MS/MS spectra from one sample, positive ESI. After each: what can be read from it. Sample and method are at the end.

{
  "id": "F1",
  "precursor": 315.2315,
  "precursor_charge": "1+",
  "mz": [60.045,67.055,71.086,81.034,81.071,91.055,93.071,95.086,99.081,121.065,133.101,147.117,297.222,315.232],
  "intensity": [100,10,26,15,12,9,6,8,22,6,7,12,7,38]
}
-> Ion formula C21H31O2+; adduct and structure open. Observed at 5.3 min.

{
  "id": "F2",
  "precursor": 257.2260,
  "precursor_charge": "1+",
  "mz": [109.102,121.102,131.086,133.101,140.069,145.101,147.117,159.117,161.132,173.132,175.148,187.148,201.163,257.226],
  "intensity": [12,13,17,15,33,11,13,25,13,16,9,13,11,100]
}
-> Losses from the precursor: C4H8 to 201.163. Ion formula C19H29+; adduct and structure open. Observed at 5.3 min.

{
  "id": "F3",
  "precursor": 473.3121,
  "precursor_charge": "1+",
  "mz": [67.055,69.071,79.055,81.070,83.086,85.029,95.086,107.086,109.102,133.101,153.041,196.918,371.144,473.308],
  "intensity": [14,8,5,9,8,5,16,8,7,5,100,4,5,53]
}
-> Low-mass fragments fit 95.086 C7H11+, 81.070 C6H9+, 67.055 C5H7+. Candidate ion formulas, none certain: C26H41N4O4+, score 0.13. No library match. Observed at 5.5 min.

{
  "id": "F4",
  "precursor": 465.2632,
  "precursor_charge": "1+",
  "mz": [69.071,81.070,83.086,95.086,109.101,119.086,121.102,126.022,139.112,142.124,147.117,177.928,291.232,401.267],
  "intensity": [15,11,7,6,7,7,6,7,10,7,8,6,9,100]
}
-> Low-mass fragments fit 139.112 C9H15O+, 81.070 C6H9+, 69.071 C5H9+. No confident formula. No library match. Observed at 5.5 min.

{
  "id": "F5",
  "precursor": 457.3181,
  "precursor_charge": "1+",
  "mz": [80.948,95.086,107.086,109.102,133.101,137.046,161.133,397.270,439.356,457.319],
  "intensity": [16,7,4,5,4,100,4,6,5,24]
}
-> Best ion formula, uncertain: C26H41N4O3+. Observed at 5.6 min.

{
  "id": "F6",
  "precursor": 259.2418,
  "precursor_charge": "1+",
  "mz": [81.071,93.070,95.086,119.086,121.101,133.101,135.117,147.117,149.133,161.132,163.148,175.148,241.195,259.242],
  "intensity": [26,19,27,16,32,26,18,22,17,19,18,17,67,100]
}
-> Ion formula C19H31+; adduct and structure open. Observed at 5.6 min.

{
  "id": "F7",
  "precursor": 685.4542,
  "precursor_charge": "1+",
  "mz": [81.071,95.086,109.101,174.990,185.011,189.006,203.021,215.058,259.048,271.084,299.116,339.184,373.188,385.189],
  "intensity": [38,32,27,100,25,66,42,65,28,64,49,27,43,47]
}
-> Low-mass fragments fit 109.101 C8H13+, 95.086 C7H11+, 81.071 C6H9+. Candidate ion formulas, none certain: C36H66N2O8P+, score 0.10. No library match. Observed at 5.8 min.

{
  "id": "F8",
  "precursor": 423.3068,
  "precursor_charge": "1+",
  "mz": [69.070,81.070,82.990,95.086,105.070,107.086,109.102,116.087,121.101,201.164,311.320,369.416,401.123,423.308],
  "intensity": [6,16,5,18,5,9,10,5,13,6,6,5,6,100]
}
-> Low-mass fragments fit 121.101 C9H13+, 95.086 C7H11+, 81.070 C6H9+. No confident formula. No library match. Observed at 5.8 min.

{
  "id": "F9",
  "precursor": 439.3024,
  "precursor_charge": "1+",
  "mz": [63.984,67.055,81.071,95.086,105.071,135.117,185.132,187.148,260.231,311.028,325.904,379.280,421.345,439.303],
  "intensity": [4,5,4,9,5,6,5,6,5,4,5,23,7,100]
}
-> Low-mass fragments fit 135.117 C10H15+, 95.086 C7H11+, 67.055 C5H7+. No confident formula. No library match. Observed at 5.9 min.

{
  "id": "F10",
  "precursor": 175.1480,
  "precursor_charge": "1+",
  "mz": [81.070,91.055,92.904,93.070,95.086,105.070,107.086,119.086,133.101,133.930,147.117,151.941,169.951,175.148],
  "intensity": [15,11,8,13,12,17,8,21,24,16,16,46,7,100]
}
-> Losses from the precursor: C2H4 to 147.117, C3H6 to 133.101, C4H8 to 119.086, C5H8 to 107.086. Ion formula C13H19+; adduct and structure open. Observed at 6.0 min.

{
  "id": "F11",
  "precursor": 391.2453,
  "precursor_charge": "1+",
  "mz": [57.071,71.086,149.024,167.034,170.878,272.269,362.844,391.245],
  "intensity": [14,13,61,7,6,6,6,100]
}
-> Likely formula C21H36O5 ([M+Na]+, ion C21H36NaO5+). A better scan would help confirm this. Observed at 6.0 min.
Candidates for C21H36O5 [M+Na]+, with the chance of each: [(2R,4R)-2-acetyloxy-1-hydroxyheptadec-16-yn-4-yl] acetate, C#CCCCCCCCCCCCC(CC(CO)OC(C)=O)OC(C)=O 0.08; 1,2r-diacetoxy-4r-hydroxy-n-heptadeca-16-yne, C#CCCCCCCCCCCCC(O)CC(COC(C)=O)OC(C)=O 0.05; other 0.87

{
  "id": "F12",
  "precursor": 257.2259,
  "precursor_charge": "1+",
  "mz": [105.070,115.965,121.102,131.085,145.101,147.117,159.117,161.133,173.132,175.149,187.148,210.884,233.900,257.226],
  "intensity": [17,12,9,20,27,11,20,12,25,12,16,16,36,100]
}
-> Ion formula C19H29+; adduct and structure open. Observed at 6.3 min.
Candidates for C19H30O [M+H-H2O]+, with the chance of each: nonadeca-4,8,10,13,16-pentaen-7-ol, CCC=CCC=CCC=CC=CC(O)CC=CCCC 0.17; CCC=CCC(O)C=CC=CCC=CCC=CCCC (in silico) 0.07; other 0.76

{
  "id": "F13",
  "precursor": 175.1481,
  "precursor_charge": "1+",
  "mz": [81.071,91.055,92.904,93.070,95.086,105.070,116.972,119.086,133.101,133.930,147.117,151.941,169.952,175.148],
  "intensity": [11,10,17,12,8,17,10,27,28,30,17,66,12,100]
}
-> Losses from the precursor: C2H4 to 147.117, C3H6 to 133.101, C4H8 to 119.086. Ion formula C13H19+; adduct and structure open. Observed at 6.5 min.

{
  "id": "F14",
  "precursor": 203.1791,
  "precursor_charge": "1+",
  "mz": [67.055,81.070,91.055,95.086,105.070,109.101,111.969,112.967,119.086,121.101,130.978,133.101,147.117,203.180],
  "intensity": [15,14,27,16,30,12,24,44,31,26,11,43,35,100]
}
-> Losses from the precursor: C4H8 to 147.117. Ion formula C15H23+; adduct and structure open. Observed at 6.5 min.

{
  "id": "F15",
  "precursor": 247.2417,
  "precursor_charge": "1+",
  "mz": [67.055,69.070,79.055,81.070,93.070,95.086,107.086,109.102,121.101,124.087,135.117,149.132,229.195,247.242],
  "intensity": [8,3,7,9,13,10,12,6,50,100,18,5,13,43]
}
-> Ion formula C18H31+; adduct and structure open. Observed at 6.6 min.

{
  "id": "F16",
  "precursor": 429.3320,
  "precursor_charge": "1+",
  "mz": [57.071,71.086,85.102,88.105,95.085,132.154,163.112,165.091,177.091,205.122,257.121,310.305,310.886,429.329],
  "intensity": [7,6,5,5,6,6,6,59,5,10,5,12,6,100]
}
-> Low-mass fragments fit 95.085 C7H11+, 71.086 C5H11+, 57.071 C4H9+. No confident formula. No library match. Observed at 7.8 min.

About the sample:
Organism: Homo sapiens
Acquired on: Q Exactive
Run details: treatment: anti-inflammatory diet; time: visit T3; clinical group: rheumatoid arthritis; extract: methanol-water (1:1); material: feces; method: C18 reverse phase, ESI positive, Q Exactive
Data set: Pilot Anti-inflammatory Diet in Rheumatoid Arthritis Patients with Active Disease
Tags: rheumatoid arthritis, diet
